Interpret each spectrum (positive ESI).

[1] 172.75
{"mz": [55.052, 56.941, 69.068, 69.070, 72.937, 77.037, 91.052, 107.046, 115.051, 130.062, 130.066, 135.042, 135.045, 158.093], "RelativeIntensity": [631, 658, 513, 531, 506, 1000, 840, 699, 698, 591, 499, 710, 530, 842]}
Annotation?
No formula scored well. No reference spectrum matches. Eluted at 12.3 min.

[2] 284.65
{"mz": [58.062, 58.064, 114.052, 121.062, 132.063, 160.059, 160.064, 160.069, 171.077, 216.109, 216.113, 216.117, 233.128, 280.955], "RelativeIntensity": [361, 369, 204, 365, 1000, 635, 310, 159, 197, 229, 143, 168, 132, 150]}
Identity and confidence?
No formula scored well. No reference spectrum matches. Eluted at 12.3 min.

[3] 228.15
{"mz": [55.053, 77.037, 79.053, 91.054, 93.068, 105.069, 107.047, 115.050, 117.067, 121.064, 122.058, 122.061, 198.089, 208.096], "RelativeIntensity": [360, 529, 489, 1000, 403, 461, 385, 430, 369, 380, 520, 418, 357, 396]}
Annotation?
No formula scored well. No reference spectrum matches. Eluted at 12.3 min.

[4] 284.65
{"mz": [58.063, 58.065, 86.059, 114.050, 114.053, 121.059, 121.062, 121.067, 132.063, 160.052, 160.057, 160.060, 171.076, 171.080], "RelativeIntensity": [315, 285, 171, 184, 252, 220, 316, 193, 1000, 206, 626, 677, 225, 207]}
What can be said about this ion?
Small ions: 58.065 C3H8N+. No formula scored well. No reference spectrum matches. Eluted at 12.3 min.

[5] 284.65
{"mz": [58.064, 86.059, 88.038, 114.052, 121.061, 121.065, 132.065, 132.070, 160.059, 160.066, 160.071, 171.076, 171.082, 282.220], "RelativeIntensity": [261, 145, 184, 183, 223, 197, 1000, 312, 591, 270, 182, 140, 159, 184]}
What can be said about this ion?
No formula scored well. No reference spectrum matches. Eluted at 12.4 min.

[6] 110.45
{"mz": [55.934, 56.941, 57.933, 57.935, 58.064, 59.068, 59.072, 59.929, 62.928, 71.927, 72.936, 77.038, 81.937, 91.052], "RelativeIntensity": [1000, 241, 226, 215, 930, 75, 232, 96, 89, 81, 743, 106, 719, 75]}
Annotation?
No formula scored well. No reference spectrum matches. Eluted at 12.4 min.

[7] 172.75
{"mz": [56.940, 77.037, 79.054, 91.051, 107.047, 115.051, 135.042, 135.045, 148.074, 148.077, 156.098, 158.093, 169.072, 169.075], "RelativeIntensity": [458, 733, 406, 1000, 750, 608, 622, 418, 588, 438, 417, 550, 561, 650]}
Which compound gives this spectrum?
No formula scored well. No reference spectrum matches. Eluted at 12.4 min.

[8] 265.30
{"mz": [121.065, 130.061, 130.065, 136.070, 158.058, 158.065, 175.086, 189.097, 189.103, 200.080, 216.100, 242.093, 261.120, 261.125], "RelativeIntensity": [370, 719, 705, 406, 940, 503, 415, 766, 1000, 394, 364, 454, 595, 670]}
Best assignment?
No formula scored well. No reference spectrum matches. Eluted at 12.4 min.

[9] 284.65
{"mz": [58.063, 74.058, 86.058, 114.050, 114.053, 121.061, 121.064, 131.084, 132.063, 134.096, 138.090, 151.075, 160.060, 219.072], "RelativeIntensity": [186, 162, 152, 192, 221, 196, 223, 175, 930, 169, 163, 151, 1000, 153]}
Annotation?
No formula scored well. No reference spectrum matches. Eluted at 12.4 min.

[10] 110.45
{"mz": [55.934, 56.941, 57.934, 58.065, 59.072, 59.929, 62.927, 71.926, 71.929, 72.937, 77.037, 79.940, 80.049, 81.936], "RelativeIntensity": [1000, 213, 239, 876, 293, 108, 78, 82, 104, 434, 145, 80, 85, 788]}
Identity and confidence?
No formula scored well. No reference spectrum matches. Eluted at 12.4 min.

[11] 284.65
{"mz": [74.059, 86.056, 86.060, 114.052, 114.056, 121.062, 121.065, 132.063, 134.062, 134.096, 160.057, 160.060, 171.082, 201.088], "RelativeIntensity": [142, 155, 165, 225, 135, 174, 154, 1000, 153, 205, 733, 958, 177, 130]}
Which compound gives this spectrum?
No formula scored well. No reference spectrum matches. Eluted at 12.4 min.

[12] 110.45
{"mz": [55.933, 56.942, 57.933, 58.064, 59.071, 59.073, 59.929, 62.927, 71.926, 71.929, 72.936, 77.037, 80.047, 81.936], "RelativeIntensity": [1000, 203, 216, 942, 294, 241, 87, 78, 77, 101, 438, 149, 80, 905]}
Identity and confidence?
No formula scored well. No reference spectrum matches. Eluted at 12.4 min.

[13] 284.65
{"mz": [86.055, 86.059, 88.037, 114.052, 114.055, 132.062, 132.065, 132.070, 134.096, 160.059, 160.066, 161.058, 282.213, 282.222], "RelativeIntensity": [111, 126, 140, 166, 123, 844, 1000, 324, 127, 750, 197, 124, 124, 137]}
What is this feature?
No formula scored well. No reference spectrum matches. Eluted at 12.4 min.

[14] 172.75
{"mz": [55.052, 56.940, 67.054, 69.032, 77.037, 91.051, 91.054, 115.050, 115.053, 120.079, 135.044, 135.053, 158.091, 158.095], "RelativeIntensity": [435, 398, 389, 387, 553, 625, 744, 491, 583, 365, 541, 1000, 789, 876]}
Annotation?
No formula scored well. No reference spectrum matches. Eluted at 12.4 min.

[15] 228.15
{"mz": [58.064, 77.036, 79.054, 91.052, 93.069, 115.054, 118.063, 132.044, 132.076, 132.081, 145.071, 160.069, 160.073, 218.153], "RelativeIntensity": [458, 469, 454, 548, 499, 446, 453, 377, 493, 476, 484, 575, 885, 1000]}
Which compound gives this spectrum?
Small ions: 132.081 C9H10N+, 115.054 C9H7+, 79.054 C6H7+. No formula scored well. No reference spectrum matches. Eluted at 12.4 min.

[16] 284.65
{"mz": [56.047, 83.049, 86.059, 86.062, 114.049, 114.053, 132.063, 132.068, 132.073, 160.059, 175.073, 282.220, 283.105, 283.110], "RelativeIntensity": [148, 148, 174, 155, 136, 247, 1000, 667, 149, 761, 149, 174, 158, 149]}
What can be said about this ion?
Small ions: 83.049 C5H7O+. No formula scored well. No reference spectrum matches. Eluted at 12.4 min.

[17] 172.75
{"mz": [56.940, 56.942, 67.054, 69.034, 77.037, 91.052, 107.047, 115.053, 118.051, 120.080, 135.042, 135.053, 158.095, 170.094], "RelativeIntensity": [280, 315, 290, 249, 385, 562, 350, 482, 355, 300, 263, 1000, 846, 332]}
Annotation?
No formula scored well. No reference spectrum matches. Eluted at 12.4 min.

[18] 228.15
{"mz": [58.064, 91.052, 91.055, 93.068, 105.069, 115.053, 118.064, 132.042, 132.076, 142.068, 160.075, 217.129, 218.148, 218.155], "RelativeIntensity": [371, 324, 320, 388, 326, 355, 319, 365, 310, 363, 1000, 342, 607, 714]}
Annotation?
No formula scored well. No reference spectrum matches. Eluted at 12.4 min.

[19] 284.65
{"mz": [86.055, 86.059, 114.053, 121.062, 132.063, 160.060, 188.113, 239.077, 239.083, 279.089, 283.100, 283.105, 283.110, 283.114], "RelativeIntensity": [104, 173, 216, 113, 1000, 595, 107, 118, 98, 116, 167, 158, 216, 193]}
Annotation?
No formula scored well. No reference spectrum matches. Eluted at 12.4 min.

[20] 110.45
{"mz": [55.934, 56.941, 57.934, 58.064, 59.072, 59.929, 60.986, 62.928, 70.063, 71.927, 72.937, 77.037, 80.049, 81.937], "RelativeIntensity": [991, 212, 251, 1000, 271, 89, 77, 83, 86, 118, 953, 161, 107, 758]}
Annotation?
No formula scored well. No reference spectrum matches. Eluted at 12.4 min.

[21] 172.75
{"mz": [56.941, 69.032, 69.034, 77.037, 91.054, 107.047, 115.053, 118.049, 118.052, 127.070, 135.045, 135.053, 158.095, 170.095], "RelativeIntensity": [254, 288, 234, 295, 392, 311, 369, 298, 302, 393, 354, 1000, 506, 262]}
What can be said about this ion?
No formula scored well. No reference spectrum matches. Eluted at 12.4 min.

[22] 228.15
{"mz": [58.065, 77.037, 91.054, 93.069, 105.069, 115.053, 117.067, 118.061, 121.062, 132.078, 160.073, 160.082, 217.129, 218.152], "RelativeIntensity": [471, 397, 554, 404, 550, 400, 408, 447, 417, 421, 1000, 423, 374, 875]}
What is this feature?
Small ions: 58.065 C3H8N+. No formula scored well. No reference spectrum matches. Eluted at 12.4 min.

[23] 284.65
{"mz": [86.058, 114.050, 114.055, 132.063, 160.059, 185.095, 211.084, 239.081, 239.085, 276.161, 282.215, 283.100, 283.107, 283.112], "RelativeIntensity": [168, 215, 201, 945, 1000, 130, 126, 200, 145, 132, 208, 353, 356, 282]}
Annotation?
No formula scored well. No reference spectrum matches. Eluted at 12.4 min.

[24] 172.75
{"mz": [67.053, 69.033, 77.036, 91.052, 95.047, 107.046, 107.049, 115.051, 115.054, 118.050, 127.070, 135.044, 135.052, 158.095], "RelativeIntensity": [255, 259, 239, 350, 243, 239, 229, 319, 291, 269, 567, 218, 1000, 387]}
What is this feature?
No formula scored well. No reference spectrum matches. Eluted at 12.4 min.

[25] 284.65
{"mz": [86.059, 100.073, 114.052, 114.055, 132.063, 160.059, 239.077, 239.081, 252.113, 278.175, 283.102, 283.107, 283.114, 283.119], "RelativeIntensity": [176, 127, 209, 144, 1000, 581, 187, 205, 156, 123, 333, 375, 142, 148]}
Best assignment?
No formula scored well. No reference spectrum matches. Eluted at 12.4 min.

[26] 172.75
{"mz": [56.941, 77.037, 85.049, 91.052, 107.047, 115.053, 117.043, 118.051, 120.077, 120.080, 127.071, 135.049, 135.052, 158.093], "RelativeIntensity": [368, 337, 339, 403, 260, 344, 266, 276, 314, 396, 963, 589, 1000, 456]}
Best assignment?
No formula scored well. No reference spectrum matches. Eluted at 12.4 min.

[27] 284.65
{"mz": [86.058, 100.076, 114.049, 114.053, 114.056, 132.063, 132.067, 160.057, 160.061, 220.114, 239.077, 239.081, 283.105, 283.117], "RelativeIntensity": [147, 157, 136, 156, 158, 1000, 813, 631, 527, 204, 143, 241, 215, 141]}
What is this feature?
No formula scored well. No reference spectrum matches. Eluted at 12.4 min.

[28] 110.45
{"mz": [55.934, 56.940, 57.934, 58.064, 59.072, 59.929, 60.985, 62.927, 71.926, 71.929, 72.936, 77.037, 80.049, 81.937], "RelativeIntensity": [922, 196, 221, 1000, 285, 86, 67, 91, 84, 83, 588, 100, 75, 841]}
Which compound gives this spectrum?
No formula scored well. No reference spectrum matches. Eluted at 12.5 min.

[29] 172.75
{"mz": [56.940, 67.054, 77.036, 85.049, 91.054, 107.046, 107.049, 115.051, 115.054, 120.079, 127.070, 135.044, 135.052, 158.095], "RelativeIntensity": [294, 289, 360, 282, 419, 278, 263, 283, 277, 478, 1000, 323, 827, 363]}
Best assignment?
No formula scored well. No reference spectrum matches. Eluted at 12.5 min.

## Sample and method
Organism listed for the study: Water
Study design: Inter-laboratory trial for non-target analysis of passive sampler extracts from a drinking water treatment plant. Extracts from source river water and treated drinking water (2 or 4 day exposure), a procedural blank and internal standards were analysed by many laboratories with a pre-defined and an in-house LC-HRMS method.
Method: in-house method, reversed-phase LC-HRMS
Material: river water passive sampler extract
Tags: Network
